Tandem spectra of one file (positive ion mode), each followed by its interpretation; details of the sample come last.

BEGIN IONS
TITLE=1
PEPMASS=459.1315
182.051 91
183.052 9
184.047 3
208.030 100
209.033 11
210.028 3
327.089 38 C11H15N6O4S+ (*n1cnc2c(NC(=O)NC(C(=O)O)C(C)O)nc(SC)nc21)
328.092 6
329.090 3
END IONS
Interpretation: Likely CSc1nc(NC(=O)NC(C(=O)O)C(C)O)c2ncn(C3OC(CO)C(O)C3O)c2n1 (C16H22N6O8S, [M+H]+). Class: Purine nucleosides. Retention 169 s.
Candidates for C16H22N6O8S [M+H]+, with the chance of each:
  CSc1nc(NC(=O)NC(C(=O)O)C(C)O)c2ncn(C3OC(CO)C(O)C3O)c2n1 (74%)
  other (26%)

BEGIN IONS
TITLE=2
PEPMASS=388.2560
87.044 3
89.061 100 C4H9O2+ (*CCOCCO)
90.064 4
107.071 3
133.087 81 C6H13O3+ (*CCOCCOCCO)
134.090 5
177.113 24 C8H17O4+ (*CCOCCOCCOCCO)
178.117 3
205.092 3
327.205 2
371.230 11 C16H35O9+ (NH3 lost)
END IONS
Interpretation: Likely Octaethylene glycol, OCCOCCOCCOCCOCCOCCOCCOCCO (C16H34O9, [M+NH4]+). Class: Organooxygen compounds. Retention 170 s.
Candidates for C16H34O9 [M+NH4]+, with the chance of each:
  Octaethylene glycol, OCCOCCOCCOCCOCCOCCOCCOCCO (89%)
  other (11%)

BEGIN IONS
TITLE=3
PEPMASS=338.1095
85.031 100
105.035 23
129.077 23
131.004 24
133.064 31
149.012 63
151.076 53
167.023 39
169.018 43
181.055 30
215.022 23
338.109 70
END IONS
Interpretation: Best ion formula, uncertain: C18H18NaO5+. What was isolated is the M+1 isotope of that ion. Retention 172 s.

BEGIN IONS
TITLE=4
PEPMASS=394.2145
125.061 10 C7H9O2+
137.060 7 C8H9O2+
147.082 7 C10H11O+
151.041 75 C8H7O3+
152.043 7
179.068 25
197.084 19
245.074 7
394.215 100 C23H28N3O3+ (precursor)
END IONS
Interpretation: Best ion formula, uncertain: C23H28N3O3+. Retention 173 s.

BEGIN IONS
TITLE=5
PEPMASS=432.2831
87.046 4 C4H7O2+
89.061 84 C4H9O2+ (*CCOCCO)
90.065 3
107.071 3
131.071 2
133.087 100 C6H13O3+ (*CCOCCOCCO)
134.090 8
175.099 2
177.113 36 C8H17O4+ (*CCOCCOCCOCCO)
178.117 3
221.139 6 C10H21O5+ (*CCOCCOCCOCCOCCO)
283.177 2
327.203 2
371.229 3
415.256 18 C18H39O10+ (NH3 lost)
416.259 2
END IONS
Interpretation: Likely Nonaethylene glycol, OCCOCCOCCOCCOCCOCCOCCOCCOCCO (C18H38O10, [M+NH4]+). Class: Organooxygen compounds. Retention 178 s.
Candidates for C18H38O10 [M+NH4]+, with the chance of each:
  Nonaethylene glycol, OCCOCCOCCOCCOCCOCCOCCOCCOCCO (88%)
  other (12%)

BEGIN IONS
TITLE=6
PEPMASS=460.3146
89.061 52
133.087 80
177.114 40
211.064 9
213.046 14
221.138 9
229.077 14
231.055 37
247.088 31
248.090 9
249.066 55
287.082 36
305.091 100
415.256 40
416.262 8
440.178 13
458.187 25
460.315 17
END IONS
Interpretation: Best ion formula, uncertain: C20H46NO10+. This scan alone may not settle the call. Retention 179 s.

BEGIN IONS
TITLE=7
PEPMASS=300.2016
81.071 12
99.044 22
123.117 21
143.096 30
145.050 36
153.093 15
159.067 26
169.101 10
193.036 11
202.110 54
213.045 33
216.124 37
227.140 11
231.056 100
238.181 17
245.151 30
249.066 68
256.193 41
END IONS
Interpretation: Small ions: 81.071 C6H9+. Retention 179 s.

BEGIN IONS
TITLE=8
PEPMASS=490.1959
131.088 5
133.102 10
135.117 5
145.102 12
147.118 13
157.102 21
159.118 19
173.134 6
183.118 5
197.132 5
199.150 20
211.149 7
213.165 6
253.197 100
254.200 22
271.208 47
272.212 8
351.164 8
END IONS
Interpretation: Formula candidates: C21H32NO12+, score 0.47. Retention 182 s.

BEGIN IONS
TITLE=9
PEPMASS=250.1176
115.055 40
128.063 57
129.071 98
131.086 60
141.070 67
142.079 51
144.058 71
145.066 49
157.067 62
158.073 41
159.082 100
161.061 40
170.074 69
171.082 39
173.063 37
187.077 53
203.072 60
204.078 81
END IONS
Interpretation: Best ion formula, uncertain: C14H17O4+. What was isolated is the M+1 isotope of that ion. Retention 189 s.

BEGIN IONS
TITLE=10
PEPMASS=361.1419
105.034 27 C7H5O+
163.077 38 C10H11O2+
164.079 8
185.109 6 C12H13N2+
199.123 22 C13H15N2+
200.098 19
213.105 13 C13H13N2O+
214.108 7 C10H16NO4+
227.118 23 C14H15N2O+
228.089 11 C10H14NO5+
255.114 32 C15H15N2O2+
271.109 7 C15H15N2O3+ (C3H6O3 lost)
273.125 100 C15H17N2O3+ (C3H4O3 lost)
274.128 9
283.110 31 C16H15N2O3+ (C2H6O3 lost)
301.121 36 C16H17N2O4+ (C2H4O2 lost)
333.147 6 C17H21N2O5+ (CO lost)
361.146 9
END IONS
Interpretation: Best ion formula, uncertain: C18H21N2O6+. Retention 189 s.
Candidates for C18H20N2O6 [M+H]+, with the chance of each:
  Cc1c(C=O)[nH]c(-c2[nH]c(C=O)c(C)c2CCC(=O)O)c1CCC(=O)O (in silico) (11%)
  other (89%)

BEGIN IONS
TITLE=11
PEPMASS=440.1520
106.067 100 C7H8N+
114.038 24 C5H8NS+
118.066 20 C8H8N+
146.061 34 C9H8NO+
160.045 94 C6H10NO2S+
173.072 35 C10H9N2O+
185.059 23
187.055 56
200.041 27
201.068 66
213.068 30
219.078 26 C11H11N2O3+
236.093 71 C12H14NO4+
259.074 46
264.089 38
287.089 20
305.096 32
333.094 77 C16H17N2O4S+
END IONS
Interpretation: Ion C19H26N3O7S+, likely [M+H]+ of C19H25N3O7S; structure open. Retention 191 s.

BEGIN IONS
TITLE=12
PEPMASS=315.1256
105.035 40 C7H5O+
106.038 3
149.061 100 C9H9O2+
150.065 8
183.083 4 C13H11O+
199.078 3
207.083 3
211.078 20 C14H11O2+
212.080 3
216.096 3
219.082 4
225.091 3
235.076 3
236.087 4
237.093 9 C16H13O2+ (C2H6O3 lost)
249.092 5 C17H13O2+ (CH6O3 lost)
259.113 4
277.124 4
END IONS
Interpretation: Likely Diethylene glycol dibenzoate, O=C(OCCOCCOC(=O)c1ccccc1)c1ccccc1 or a close isomer (C18H18O5, [M+H]+). Retention 191 s.
Candidates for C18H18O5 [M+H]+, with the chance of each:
  Diethylene glycol dibenzoate, O=C(OCCOCCOC(=O)c1ccccc1)c1ccccc1 (46%)
  other (54%)

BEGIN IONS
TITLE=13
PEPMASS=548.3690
89.061 38 C4H9O2+
124.041 38
126.023 27
133.088 91 C6H13O3+
177.114 41 C8H17O4+
233.079 17 C13H13O4+
268.083 46
286.095 18
321.224 14
323.153 16
323.239 15
337.108 100
338.110 16
448.255 19
460.259 18
476.254 28
503.313 35 C22H47O12+ (C2H7N lost)
548.370 48 C24H54NO12+ (precursor)
END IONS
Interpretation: Best ion formula, uncertain: C24H54NO12+. Class: Organooxygen compounds. This scan alone may not settle the call. Retention 193 s.

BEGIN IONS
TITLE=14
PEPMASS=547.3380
89.061 72 C4H9O2+ (*CCOCCO)
126.024 19
133.088 100 C6H13O3+ (*CCOCCOCCO)
177.114 32 C8H17O4+ (*CCOCCOCCOCCO)
208.067 9
209.133 8 C16H17+
227.144 9 C16H19O+
267.166 10
285.133 9 C14H21O6+
315.214 15
333.224 36
334.228 9
337.109 23
351.235 16
458.240 21
459.244 8
476.251 18
494.261 10
END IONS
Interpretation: Likely dodecaethylene glycol, OCCOCCOCCOCCOCCOCCOCCOCCOCCOCCOCCOCCO (C24H50O13, [M+H]+). This scan alone may not settle the call. Retention 199 s.
Candidates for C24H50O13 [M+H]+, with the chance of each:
  dodecaethylene glycol, OCCOCCOCCOCCOCCOCCOCCOCCOCCOCCOCCOCCO (76%)
  OCCOCCOCCOCCOCCOCCCCOCCOCCOCCOCCOCCOO (6%)
  other (18%)

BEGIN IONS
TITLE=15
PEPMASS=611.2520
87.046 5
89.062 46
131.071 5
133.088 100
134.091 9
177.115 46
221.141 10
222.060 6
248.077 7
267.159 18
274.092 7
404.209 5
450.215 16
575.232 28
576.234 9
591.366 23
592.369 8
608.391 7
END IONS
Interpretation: Losses from the precursor: 2 H2O to 575.232. Small ions: 89.062 C4H9O2+. Possible markers: 89.062 (polyethylene glycol unit). Formula candidates: C34H35N4O7+, score 0.09. Retention 203 s.

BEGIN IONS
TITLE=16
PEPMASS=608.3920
87.047 5
89.062 50 C4H9O2+ (*CCOCCO)
131.072 5 C6H11O3+
133.088 100 C6H13O3+ (*CCOCCOCCO)
134.092 7
175.098 5 C8H15O4+
177.114 45 C8H17O4+ (*CCOCCOCCOCCO)
178.117 4
221.142 11
248.076 3
265.168 6 C12H25O6+ (*CCOCCOCCOCCOCCOCCO)
267.159 18 C15H23O4+
309.193 3
450.214 8
575.231 12
591.365 27 C26H55O14+ (NH3 lost)
592.370 7
608.391 8 C26H58NO14+ (precursor)
END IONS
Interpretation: Likely HO-PEG13-OH, OCCOCCOCCOCCOCCOCCOCCOCCOCCOCCOCCOCCOCCO (C26H54O14, [M+NH4]+). Class: Organooxygen compounds. Retention 203 s.
Candidates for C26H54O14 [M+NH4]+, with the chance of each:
  HO-PEG13-OH, OCCOCCOCCOCCOCCOCCOCCOCCOCCOCCOCCOCCOCCO (84%)
  other (16%)

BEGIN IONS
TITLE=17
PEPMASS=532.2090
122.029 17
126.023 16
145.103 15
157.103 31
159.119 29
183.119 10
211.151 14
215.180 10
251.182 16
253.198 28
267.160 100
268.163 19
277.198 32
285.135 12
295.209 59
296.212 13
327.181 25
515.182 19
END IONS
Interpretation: Losses from the precursor: NH3 to 515.182. Formula candidates: C29H30N3O7+, score 0.29; C26H34N3O7S+, score 0.19. Retention 206 s.

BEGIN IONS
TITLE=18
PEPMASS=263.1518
69.073 6
79.057 10 C6H7+
81.070 9 C6H9+
83.087 35 C6H11+
97.103 78 C7H13+
101.099 5
107.087 32 C8H11+
109.104 7 C8H13+
123.082 11 C8H11O+
125.098 100 C8H13O+
126.101 7
135.082 15 C9H11O+
153.092 11 C9H13O2+
171.103 24 C9H15O3+ (C3H8O3 lost)
189.115 40 C9H17O4+ (C3H6O2 lost)
190.117 6
227.130 30 C12H19O4+ (2 H2O lost)
245.139 11 C12H21O5+ (H2O lost)
END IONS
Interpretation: Probably MG 9:1;O2, C12H22O6, as [M+H]+. Retention 206 s.

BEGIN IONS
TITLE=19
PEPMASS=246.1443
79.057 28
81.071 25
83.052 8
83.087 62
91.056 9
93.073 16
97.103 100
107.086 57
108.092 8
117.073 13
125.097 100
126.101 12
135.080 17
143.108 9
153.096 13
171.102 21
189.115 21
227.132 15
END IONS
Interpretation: Small ions: 83.087 C6H11+, 81.071 C6H9+. Retention 206 s.

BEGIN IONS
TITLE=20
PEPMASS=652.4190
87.046 6 C4H7O2+
89.061 55 C4H9O2+ (*CCOCCO)
107.073 2
117.092 3
131.071 5 C6H11O3+
133.088 100 C6H13O3+ (*CCOCCOCCO)
134.091 7
175.098 7 C8H15O4+
177.115 47 C8H17O4+ (*CCOCCOCCOCCO)
178.117 4
221.141 9 C10H21O5+ (*CCOCCOCCOCCOCCO)
265.168 4 C12H25O6+ (*CCOCCOCCOCCOCCOCCO)
309.195 4
337.109 45
338.113 9
635.391 24 C28H59O15+ (NH3 lost)
636.397 10
652.419 15 C28H62NO15+ (precursor)
END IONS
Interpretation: Likely HO-PEG14-OH, OCCOCCOCCOCCOCCOCCOCCOCCOCCOCCOCCOCCOCCOCCO (C28H58O15, [M+NH4]+). Class: Organooxygen compounds. Retention 207 s.
Candidates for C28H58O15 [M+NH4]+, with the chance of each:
  HO-PEG14-OH, OCCOCCOCCOCCOCCOCCOCCOCCOCCOCCOCCOCCOCCOCCO (85%)
  other (15%)

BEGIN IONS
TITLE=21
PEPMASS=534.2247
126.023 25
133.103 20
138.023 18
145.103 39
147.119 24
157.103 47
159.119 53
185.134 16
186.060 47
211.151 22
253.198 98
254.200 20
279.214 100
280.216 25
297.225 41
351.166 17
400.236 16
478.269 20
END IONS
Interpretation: Unknown. Retention 208 s.

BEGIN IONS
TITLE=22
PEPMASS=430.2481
84.083 10 C5H10N+
102.093 6 C5H12NO+
105.071 6 C8H9+
115.040 12 C5H7O3+
121.102 7 C9H13+
123.119 19 C9H15+
135.084 6
157.104 10 C12H13+
159.068 39 C7H11O4+
169.104 6 C13H13+
176.094 7 C7H14NO4+
216.126 100 C10H18NO4+
217.131 9
235.172 6 C15H23O2+
242.140 7 C12H20NO4+
253.199 12 C19H25+
334.221 8 C16H32NO6+ (C5H4O2 lost)
430.247 14 C21H36NO8+ (precursor)
END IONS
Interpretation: Ion C21H36NO8+, likely [M+H]+ of C21H35NO8; structure open. This scan alone may not settle the call. Retention 208 s.
Candidates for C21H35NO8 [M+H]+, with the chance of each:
  COC(=O)CCC(=O)OCCN1C(C)(C)CC(OC(=O)CCC(=O)OC)CC1(C)C (25%)
  CC1(C)CC(OC(=O)CCCC(=O)O)CC(C)(C)N1CCOC(=O)CCCC(=O)O (in silico) (5%)
  other (70%)

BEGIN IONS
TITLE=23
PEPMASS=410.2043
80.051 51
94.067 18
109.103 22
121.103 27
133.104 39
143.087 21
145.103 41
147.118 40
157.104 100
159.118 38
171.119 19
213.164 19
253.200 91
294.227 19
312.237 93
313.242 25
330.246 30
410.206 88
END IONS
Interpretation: Losses from the precursor: SO3 to 330.246. Small ions: 121.103 C9H13+, 109.103 C8H13+, 94.067 C6H8N+, 80.051 C5H6N+. Formula candidates: C21H32NO5S+, score 0.11. Retention 209 s.

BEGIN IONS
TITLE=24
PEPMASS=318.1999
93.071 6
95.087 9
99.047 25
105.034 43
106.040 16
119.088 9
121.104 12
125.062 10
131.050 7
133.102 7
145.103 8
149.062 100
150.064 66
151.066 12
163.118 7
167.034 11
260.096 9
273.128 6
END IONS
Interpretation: Small ions: 121.104 C9H13+, 95.087 C7H11+. Retention 209 s.

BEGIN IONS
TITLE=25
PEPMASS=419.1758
145.066 30 C10H9O+
167.072 51 C9H11O3+
173.063 100 C11H9O2+
174.066 13
190.064 32
203.072 16 C12H11O3+
205.089 87 C12H13O3+
217.088 78 C13H13O3+
233.079 23 C13H13O4+
235.099 16 C13H15O4+
245.071 26
246.075 21
251.090 20 C13H15O5+
263.084 19
264.088 22
315.091 27 C17H15O6+
330.113 24
383.167 49
END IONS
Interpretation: Best ion formula, uncertain: C22H27O8+. This spectrum alone may not be enough to confirm it. Retention 212 s.

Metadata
Species: Homo sapiens
MS platform: maXis
Preparation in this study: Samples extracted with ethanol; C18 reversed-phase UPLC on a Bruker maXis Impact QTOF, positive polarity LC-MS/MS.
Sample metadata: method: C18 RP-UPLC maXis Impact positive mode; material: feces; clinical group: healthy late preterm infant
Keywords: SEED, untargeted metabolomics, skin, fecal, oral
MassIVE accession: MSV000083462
